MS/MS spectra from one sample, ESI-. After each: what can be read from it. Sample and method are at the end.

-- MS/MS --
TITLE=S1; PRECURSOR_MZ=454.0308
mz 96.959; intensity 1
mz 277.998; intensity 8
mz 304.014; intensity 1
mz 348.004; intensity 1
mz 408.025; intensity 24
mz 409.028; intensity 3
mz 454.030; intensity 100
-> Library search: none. No formula scored well. Losses from the precursor: CH2O2 to 408.025, C6H8O6 to 277.998. Collision energy 10.

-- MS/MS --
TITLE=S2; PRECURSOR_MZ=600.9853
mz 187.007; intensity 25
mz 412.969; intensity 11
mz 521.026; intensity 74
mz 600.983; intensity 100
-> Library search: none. Formula candidates: C14H19O22P2- (96% of fragment height). Losses from the precursor: SO3 to 521.026. Collision energy 15.

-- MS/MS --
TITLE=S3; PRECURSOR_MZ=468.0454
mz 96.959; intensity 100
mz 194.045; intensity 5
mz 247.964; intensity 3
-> Reads as inorganic or metal-containing ion. (p = 0.80). Collision energy 30.

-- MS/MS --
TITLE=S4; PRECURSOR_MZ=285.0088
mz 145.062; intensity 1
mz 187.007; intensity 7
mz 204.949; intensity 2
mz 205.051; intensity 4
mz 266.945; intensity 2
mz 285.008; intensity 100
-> Likely formula C11H10O7S ([M-H]-, ion C11H9O7S-). (p = 0.74). Collision energy 10.
Fragment ions: 285.008 precursor | 205.051 C11H9O4- | 187.007 C7H7O4S-

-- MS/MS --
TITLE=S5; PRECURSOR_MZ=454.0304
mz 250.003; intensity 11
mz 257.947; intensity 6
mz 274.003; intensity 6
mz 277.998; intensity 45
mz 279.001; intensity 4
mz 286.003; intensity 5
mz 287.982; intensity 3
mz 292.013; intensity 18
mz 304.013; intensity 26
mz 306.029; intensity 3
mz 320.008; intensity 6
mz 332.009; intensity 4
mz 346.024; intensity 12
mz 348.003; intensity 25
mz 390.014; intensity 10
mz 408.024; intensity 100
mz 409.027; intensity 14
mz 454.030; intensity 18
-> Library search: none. No formula scored well. Losses from the precursor: CH2O2 to 408.024, CH2O2 + H2O to 390.014, C6H8O6 to 277.998. Collision energy 20.

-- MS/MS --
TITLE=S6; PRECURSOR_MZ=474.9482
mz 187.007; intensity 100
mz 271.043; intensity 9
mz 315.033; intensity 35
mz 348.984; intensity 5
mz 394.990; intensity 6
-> The ion is C16H11O11S3-. Collision energy 25.

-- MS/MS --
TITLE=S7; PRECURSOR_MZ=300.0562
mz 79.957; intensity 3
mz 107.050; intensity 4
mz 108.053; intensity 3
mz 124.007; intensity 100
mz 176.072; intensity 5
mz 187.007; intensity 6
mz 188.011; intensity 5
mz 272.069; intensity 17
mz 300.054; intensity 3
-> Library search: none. Formula candidates: C12H14NO6S- (73% of fragment height). Collision energy 30.

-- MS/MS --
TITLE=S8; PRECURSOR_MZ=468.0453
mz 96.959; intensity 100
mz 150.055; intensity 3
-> Reads as inorganic or metal-containing ion. (p = 0.80). Collision energy 50.

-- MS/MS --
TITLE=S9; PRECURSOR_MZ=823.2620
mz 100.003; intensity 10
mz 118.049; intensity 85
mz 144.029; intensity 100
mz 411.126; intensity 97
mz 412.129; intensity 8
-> Tentative composition C30H39N12O16-. Another ion of the same compound would help confirm this. (p = 0.81). Collision energy 20.

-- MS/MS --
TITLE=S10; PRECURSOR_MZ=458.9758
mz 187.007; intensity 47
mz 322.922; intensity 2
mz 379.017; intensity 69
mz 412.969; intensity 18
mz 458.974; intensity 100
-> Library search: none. Formula candidates: C12H13O15P2- (96% of fragment height). Losses from the precursor: CH2O2 to 412.969, SO3 to 379.017. Collision energy 15.

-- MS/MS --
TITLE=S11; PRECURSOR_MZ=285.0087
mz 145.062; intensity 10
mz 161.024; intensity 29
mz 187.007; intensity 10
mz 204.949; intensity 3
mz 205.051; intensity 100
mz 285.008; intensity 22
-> Likely formula C11H10O7S ([M-H]-, ion C11H9O7S-). (p = 0.78). Collision energy 25.
Fragment ions: 285.008 precursor | 205.051 C11H9O4- | 187.007 C7H7O4S- | 161.024 C9H5O3-

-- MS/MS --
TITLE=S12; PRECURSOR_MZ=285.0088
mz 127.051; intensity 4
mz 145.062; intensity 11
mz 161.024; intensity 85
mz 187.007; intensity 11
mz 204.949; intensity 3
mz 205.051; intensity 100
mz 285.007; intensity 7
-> Likely formula C11H10O7S ([M-H]-, ion C11H9O7S-). (p = 0.78). Collision energy 30.
Fragment ions: 285.007 precursor | 205.051 C11H9O4- | 187.007 C7H7O4S- | 161.024 C9H5O3-

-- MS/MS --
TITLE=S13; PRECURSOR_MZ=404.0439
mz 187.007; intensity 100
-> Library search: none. No formula scored well. Collision energy 25.

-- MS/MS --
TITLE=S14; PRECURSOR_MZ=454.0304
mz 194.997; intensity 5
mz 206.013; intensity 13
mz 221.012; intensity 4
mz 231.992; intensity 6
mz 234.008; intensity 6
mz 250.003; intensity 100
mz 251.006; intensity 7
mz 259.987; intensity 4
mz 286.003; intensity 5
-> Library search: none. Formula candidates: C14H16NO14S- (100% of fragment height). Collision energy 50.

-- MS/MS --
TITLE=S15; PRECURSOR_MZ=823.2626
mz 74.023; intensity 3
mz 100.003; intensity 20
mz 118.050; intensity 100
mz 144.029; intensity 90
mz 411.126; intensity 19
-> Likely N6-Threonylcarbamoyladenosine, CC(O)C(NC(=O)Nc1ncnc2c1ncn2C1OC(CO)C(O)C1O)C(=O)O (C15H20N6O8, [2M-H]-). Another ion of the same compound would help confirm this. (p = 0.72). Collision energy 25.

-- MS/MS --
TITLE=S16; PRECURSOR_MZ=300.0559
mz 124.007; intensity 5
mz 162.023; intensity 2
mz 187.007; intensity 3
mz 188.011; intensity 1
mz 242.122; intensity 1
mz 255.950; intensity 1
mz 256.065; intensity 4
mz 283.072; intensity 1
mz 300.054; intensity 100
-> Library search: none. Formula candidates: C12H14NO6S- (76% of fragment height). The first would be C12H15NO6S as [M-H]-. If C12H14NO6S-: assigned ions: 256.065 C11H14NO4S-, 187.007 C7H7O4S-, 162.023 C5H8NO3S-, 124.007 C2H6NO3S-. Losses from the precursor: CO2 to 256.065. Collision energy 10.

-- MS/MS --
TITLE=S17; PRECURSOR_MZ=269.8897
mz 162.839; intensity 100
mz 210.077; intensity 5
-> Reads as inorganic or metal-containing ion. A better scan would help confirm this. (p = 0.78). Collision energy 15.

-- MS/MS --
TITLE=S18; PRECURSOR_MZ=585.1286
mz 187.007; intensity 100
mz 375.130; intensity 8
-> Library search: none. Formula candidates: C25H29O14S- (100% of fragment height). The first would be C25H30O14S as [M-H]-. Collision energy 30.

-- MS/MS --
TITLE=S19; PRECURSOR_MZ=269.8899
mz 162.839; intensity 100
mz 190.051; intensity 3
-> Reads as inorganic or metal-containing ion. A better scan would help confirm this. (p = 0.78). Collision energy 20.

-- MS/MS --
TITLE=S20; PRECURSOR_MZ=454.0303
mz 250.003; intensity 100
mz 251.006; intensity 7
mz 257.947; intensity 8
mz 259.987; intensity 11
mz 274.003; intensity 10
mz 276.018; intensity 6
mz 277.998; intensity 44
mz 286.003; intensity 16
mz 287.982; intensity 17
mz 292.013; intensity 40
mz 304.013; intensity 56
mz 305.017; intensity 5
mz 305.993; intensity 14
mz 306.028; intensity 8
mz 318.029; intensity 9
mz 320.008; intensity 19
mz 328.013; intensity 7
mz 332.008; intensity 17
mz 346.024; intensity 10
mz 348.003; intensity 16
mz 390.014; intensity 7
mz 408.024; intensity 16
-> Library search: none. Formula candidates: C14H16NO14S- (100% of fragment height). Losses from the precursor: CH2O2 to 408.024, C6H8O6 to 277.998. Collision energy 30.

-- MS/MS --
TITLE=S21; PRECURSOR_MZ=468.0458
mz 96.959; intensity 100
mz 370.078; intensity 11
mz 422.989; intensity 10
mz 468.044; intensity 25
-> Reads as inorganic or metal-containing ion. A better scan would help confirm this. (p = 0.78). Collision energy 10.

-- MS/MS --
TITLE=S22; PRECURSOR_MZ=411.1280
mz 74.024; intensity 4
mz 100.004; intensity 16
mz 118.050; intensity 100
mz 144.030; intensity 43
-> Likely N6-Threonylcarbamoyladenosine, CC(O)C(NC(=O)Nc1ncnc2c1ncn2C1OC(CO)C(O)C1O)C(=O)O (C15H20N6O8, [M-H]-). Class: Purine nucleosides. (p = 0.86). Collision energy 20.
Candidates for C15H20N6O8 [M-H]-, with the chance of each: N6-Threonylcarbamoyladenosine, CC(O)C(NC(=O)Nc1ncnc2c1ncn2C1OC(CO)C(O)C1O)C(=O)O, p=0.86 | something else, p=0.14
Fragment ions: 144.030 C5H6NO4- (*C(=O)NC(C(=O)O)C(C)O) | 118.050 C4H8NO3- (*NC(C(=O)O)C(C)O) | 100.004 C3H2NO3- | 74.024 C2H4NO2- glycinate

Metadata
Species named by the depositors: Homo sapiens
Dataset: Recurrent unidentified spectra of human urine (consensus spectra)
